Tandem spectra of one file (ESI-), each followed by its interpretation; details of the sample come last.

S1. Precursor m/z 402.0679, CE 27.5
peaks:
  59.0138: 14  # C2H3O2-
  60.0172: 2
  61.9883: 100
  70.9168: 1
  71.0139: 5  # C3H3O2-
  85.0298: 1
  89.0246: 5  # C3H5O3-
  96.9602: 1
  101.0245: 2
  113.0247: 2
  119.0355: 1
  133.0299: 1
  152.0175: 1
  164.0479: 1
  177.0195: 89  # C9H5O4-
  178.0230: 4
  179.0716: 3
  180.0754: 4
  181.0871: 1
  339.0720: 17
  340.0769: 1
  342.1115: 3
What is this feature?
Ion formula probably C15H16NO12-.

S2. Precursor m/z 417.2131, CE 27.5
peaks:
  59.0138: 100  # C2H3O2-
  60.0171: 1
  61.9883: 4
  111.0816: 2
  121.0301: 1
  125.0974: 2
  173.0816: 1
  187.0983: 1
  417.2126: 2  # C20H33O9- (precursor)
What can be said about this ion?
Ion formula probably C20H33O9-.

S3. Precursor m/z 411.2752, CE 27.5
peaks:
  59.0138: 100  # C2H3O2-
  60.0171: 1
Best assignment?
Ion formula probably C23H39O6-.

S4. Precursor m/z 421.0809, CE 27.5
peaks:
  59.0138: 5  # C2H3O2-
  69.9864: 2
  71.0138: 7  # C3H3O2-
  73.0294: 3  # C3H5O2-
  78.9860: 5  # CH3O2S-
  79.9574: 7
  80.9652: 58  # HO3S-
  85.0295: 2  # C4H5O2-
  87.0088: 3  # C3H3O3-
  94.9810: 14  # CH3O3S-
  96.9602: 2
  97.0663: 2
  101.0245: 4  # C4H5O3-
  106.9809: 3  # C2H3O3S-
  121.0297: 11  # C7H5O2-
  122.9759: 6  # C2H3O4S-
  125.0248: 3  # C6H5O3-
  134.9760: 4  # C3H3O4S-
  148.9916: 6  # C4H5O4S-
  152.9866: 7  # C3H5O5S-
  164.9865: 9  # C4H5O5S-
  182.9969: 3  # C4H7O6S-
  206.9970: 3  # C6H7O6S-
  225.0074: 17  # C6H9O7S-
  243.0175: 3  # C6H11O8S-
  259.1183: 3  # C12H19O6-
  299.0439: 7  # C9H15O9S-
  421.0808: 100  # C16H21O11S- (precursor)
Identity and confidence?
C16H21O11S-; most likely C16H22O11S as [M-H]-. No structure assigned.

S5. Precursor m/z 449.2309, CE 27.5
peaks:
  59.0138: 5  # C2H3O2-
  61.9883: 3
  78.9591: 51  # O3P-
  96.9698: 6  # H2O4P-
  150.9805: 2
  152.9960: 100  # C3H6O5P-
  153.9994: 2
  171.0066: 4  # C3H8O6P-
  215.1077: 1
  217.0506: 3
  291.1233: 2
  389.0922: 2
  449.2305: 17  # C21H38O8P- (precursor)
Annotation?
Tentatively the lipid LPA 18:2;O (C21H39O8P, [M-H]-).

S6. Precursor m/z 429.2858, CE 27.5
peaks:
  59.0138: 100  # C2H3O2-
  60.0171: 2
  61.9883: 1
  78.9592: 3
  91.0401: 2
  152.9961: 7
  195.1392: 1
  295.2278: 11  # C18H31O3-
  296.2326: 1
Identity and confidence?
Ion formula probably C23H41O7-.

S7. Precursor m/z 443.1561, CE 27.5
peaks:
  59.0138: 69  # C2H3O2-
  61.9883: 10
  69.0346: 9  # C4H5O-
  71.0138: 6  # C3H3O2-
  71.0503: 25  # C4H7O-
  73.0294: 3
  83.0138: 2
  85.0296: 2
  89.0245: 4
  96.9602: 6
  99.0088: 2
  101.0245: 6  # C4H5O3-
  113.0247: 3
  118.9806: 2
  119.0354: 2
  121.0298: 11  # C7H5O2-
  127.0039: 1
  134.0377: 6
  143.0466: 1
  149.0972: 4
  152.0111: 2
  161.0245: 4  # C9H5O3-
  177.0928: 5  # C11H13O2-
  193.0859: 2
  221.0819: 100  # C12H13O4-
  222.0856: 6
  341.1115: 1
  357.1227: 5
Annotation?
C20H27O11-; most likely C18H24O9 as [M+CH3COO]-. No structure assigned.

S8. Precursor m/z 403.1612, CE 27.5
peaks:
  57.0345: 3
  59.0138: 69  # C2H3O2-
  61.9883: 5
  71.0139: 9  # C3H3O2-
  73.0295: 1
  83.0140: 1
  85.0294: 2
  87.0090: 1
  89.0245: 7  # C3H5O3-
  99.0453: 2
  101.0247: 4
  113.0246: 4  # C5H5O3-
  119.0350: 2
  119.0866: 1
  133.1024: 1
  135.0818: 1
  137.0972: 5  # C9H13O-
  161.0976: 3
  163.0766: 1
  179.1081: 5  # C11H15O2-
  181.0871: 11  # C10H13O3-
  197.1184: 41  # C11H17O3-
  198.1221: 2
  223.0975: 5  # C12H15O4-
  241.1082: 100  # C12H17O5-
  242.1112: 6
  283.1185: 2
  403.1608: 8  # C18H27O10- (precursor)
What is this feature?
Tentatively CC(=CC=CCC(C)C(O)CC(=O)O)C(=O)OC1OC(CO)C(O)C(O)C1O or a related isomer (C18H28O10, [M-H]-).

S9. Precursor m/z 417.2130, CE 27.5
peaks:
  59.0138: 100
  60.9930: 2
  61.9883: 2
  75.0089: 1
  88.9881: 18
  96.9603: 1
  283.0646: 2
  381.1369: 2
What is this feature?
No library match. Candidate ion formulas, none certain: C20H33O9- (score 0.81, explains 76%). Under C20H33O9-: assigned ions: 88.9881 C2HO4-, 59.0138 C2H3O2-.

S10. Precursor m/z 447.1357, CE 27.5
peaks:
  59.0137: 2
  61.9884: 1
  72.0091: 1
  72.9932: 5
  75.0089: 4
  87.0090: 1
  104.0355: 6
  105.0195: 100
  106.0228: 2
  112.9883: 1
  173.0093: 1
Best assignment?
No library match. Candidate ion formulas, none certain: C16H23N4O11- (score 0.61, explains 95%); C25H20FN2O5- (score 0.39, explains 96%). The first would be C16H24N4O11 as [M-H]-. Under C16H23N4O11-: peaks explained: 105.0195 C3H5O4-, 104.0355 C3H6NO3-, 75.0089 C2H3O3-, 72.9932 C2HO3-.

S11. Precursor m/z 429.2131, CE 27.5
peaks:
  59.0138: 100  # C2H3O2-
  60.0172: 1
  71.0138: 6  # C3H3O2-
  73.0295: 2
  85.0296: 2
  87.0089: 1
  89.0244: 4
  101.0245: 4
  113.0247: 4
  119.0348: 1
  161.0461: 2
  163.1127: 2
  179.0561: 1
  189.1288: 1
  255.0294: 2
  267.1241: 1
  283.0246: 4
  369.1539: 1
  369.1937: 4
  387.2032: 4
What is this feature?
C21H33O9-; most likely C21H34O9 as [M-H]-. No structure assigned.

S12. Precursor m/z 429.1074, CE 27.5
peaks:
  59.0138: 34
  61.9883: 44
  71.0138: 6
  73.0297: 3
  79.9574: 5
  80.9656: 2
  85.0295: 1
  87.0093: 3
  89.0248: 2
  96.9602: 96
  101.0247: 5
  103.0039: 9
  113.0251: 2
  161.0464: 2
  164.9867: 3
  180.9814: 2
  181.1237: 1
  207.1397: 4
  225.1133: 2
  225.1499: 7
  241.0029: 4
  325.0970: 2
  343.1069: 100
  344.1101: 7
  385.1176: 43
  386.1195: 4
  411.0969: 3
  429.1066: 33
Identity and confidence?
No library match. Candidate ion formulas, none certain: C16H21N4O8S- (score 0.38, explains 88%). Neutral losses: CO2 to 385.1176, C3H2O3 to 343.1069. Low-mass fragments fit 103.0039 C3H3O4-, 71.0138 C3H3O2-, 59.0138 C2H3O2-.

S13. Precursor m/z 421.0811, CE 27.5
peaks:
  59.0137: 1
  69.0345: 1
  71.0138: 8  # C3H3O2-
  73.0295: 2
  78.9860: 6  # CH3O2S-
  79.9574: 10
  80.9652: 69  # HO3S-
  81.0346: 1
  85.0296: 3  # C4H5O2-
  87.0088: 3  # C3H3O3-
  94.9809: 17  # CH3O3S-
  96.9602: 1
  97.0295: 2
  101.0245: 2
  106.9810: 3  # C2H3O3S-
  121.0296: 9  # C7H5O2-
  122.9760: 4  # C2H3O4S-
  125.0248: 2
  127.0402: 1
  134.9759: 5  # C3H3O4S-
  136.9916: 2
  148.9917: 7  # C4H5O4S-
  152.9866: 6  # C3H5O5S-
  164.9865: 11  # C4H5O5S-
  206.9969: 3
  225.0075: 13  # C6H9O7S-
  299.0440: 8  # C9H15O9S-
  421.0810: 100  # C16H21O11S- (precursor)
Which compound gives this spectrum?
C16H21O11S-; most likely C16H22O11S as [M-H]-. No structure assigned.

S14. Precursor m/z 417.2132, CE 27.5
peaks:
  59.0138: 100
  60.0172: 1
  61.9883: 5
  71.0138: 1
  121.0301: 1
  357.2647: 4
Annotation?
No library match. Candidate ion formulas, none certain: C21H29N4O5- (score 0.21, explains 82%). Low-mass fragments fit 59.0138 C2H3O2-.

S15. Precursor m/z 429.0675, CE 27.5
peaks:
  59.0137: 11  # C2H3O2-
  60.9931: 15  # CHO3-
  61.9883: 2
  71.0137: 2
  71.0441: 2
  88.9881: 100  # C2HO4-
  89.0246: 1
  96.0092: 6
  96.9602: 7
  98.0250: 5
  116.0721: 4
  128.0356: 1
  134.0376: 2
  176.0117: 4
  177.0194: 37  # C9H5O4-
  178.0236: 2
  186.1254: 6
  193.0509: 1
  213.0876: 1
  216.1347: 4
  221.0820: 2
  249.0767: 6  # C13H13O5-
  266.9147: 7
  313.1524: 1
  339.0720: 23  # C15H15O9-
  340.0756: 2
  351.2400: 1
  369.2497: 2
Best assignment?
Ion formula probably C17H17O13-.

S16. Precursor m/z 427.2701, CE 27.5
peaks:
  59.0138: 100  # C2H3O2-
  60.0171: 1
  61.9883: 2
  249.1858: 14  # C16H25O2-
  250.1893: 1
Best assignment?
Ion formula probably C23H39O7-.

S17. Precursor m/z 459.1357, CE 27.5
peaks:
  73.0295: 40  # C3H5O2-
  99.0089: 5  # C4H3O3-
  115.0039: 3
  116.9288: 10
  117.0195: 100  # C4H5O4-
  118.0229: 2
What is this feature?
Ion formula probably C16H27O15-.

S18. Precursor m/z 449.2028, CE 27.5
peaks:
  59.0138: 35  # C2H3O2-
  61.9883: 7
  71.0138: 15  # C3H3O2-
  81.0346: 12  # C5H5O-
  85.0296: 7  # C4H5O2-
  89.0245: 16  # C3H5O3-
  93.0347: 12  # C6H5O-
  96.9602: 100
  101.0246: 8  # C4H5O3-
  107.0139: 7
  113.0248: 8  # C5H5O3-
  119.0352: 8  # C4H7O4-
  128.0847: 5
  129.0925: 5  # C7H13O2-
  135.0454: 28  # C8H7O2-
  147.1180: 8  # C11H15-
  151.0039: 37
  173.0455: 8  # C7H9O5-
  179.0564: 6  # C6H11O6-
  183.1393: 13  # C11H19O2-
  191.0563: 41  # C7H11O6-
  209.1184: 28  # C12H17O3-
  227.1289: 21  # C12H19O4-
  251.1284: 10  # C14H19O4-
  257.0818: 5
  287.0561: 27
  363.0753: 20
  405.0856: 17
What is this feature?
Ion formula probably C20H33O11-. The call may need more than this one scan.

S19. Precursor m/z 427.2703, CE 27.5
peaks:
  59.0138: 100  # C2H3O2-
  60.0172: 1
  61.9885: 2
  218.0594: 1
  233.0828: 1
  293.2133: 2
Identity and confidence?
Ion formula probably C23H39O7-.

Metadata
Study organism: Coriandrum sativum
Mass spectrometer: Q Exactive
Study: Reference metabolome of Coriandrum sativum, several tissues, redundant spectra removed
